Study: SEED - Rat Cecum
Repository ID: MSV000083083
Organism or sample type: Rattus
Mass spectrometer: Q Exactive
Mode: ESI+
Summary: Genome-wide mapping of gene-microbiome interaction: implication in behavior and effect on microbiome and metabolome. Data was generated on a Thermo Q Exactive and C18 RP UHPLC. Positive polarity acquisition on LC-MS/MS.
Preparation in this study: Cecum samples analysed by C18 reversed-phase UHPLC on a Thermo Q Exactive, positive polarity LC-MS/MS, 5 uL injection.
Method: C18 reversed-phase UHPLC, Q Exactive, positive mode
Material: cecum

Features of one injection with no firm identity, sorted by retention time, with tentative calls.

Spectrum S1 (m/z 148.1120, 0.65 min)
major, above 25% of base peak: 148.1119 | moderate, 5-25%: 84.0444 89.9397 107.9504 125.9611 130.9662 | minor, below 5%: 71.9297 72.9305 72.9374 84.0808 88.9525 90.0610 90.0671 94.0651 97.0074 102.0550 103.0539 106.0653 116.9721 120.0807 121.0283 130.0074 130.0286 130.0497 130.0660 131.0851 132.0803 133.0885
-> Ion formula probably C10H14N+. This ion alone may not settle the call.

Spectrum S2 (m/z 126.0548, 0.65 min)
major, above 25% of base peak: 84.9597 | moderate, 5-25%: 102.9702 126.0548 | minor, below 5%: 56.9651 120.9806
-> The ion is C6H8NO2+. This scan alone may not settle the call. Some main peaks are unassigned, so the spectrum may be mixed.

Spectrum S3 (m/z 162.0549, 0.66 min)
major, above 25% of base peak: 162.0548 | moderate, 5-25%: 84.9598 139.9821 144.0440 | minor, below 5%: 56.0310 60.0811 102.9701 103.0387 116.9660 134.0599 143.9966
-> The ion is C9H8NO2+.

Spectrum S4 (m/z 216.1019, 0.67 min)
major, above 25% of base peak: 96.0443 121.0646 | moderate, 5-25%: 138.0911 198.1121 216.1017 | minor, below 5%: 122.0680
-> Ion formula probably C13H14NO2+.
Peaks:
96.0443: C5H6NO+
121.0646: C8H9O+
216.1017: C13H14NO2+ precursor

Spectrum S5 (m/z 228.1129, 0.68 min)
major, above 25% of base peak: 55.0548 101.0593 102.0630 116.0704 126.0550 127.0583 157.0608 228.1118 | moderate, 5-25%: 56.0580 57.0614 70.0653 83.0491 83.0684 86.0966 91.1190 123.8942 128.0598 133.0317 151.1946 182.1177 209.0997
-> Fragments with one fitting formula: 86.0966 C5H12N+, 70.0653 C4H8N+, 55.0548 C4H7+. No confident formula. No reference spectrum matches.

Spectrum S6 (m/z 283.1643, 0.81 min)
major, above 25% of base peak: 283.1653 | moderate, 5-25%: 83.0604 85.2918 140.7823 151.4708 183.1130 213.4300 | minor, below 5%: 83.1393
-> Ion formula probably C14H23N2O4+. This scan alone may not settle the call.
Peaks:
83.0604: C4H7N2+
183.1130: C9H15N2O2+
283.1653: C14H23N2O4+ precursor

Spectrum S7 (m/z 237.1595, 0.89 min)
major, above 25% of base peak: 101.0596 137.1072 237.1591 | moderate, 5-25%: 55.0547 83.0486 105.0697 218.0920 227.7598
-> C13H21N2O2+; most likely C13H20N2O2 as [M+H]+. No structure assigned. This scan alone may not settle the call.
Peaks:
55.0547: C4H7+
83.0486: C5H7O+
101.0596: C5H9O2+
105.0697: C8H9+
137.1072: C8H13N2+
237.1591: C13H21N2O2+ precursor

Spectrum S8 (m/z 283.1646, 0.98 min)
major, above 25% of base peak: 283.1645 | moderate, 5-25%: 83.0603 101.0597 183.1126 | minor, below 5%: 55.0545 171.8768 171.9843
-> Ion formula probably C14H23N2O4+.
Candidates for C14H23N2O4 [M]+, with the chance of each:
Cc1n(CCCCC(=O)O)cc[n+]1CCCCC(=O)O (in silico): 16%
something else: 84%
Peaks:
55.0545: C4H7+
83.0603: C4H7N2+
101.0597: C5H9O2+
183.1126: C9H15N2O2+
283.1645: C14H23N2O4+ precursor
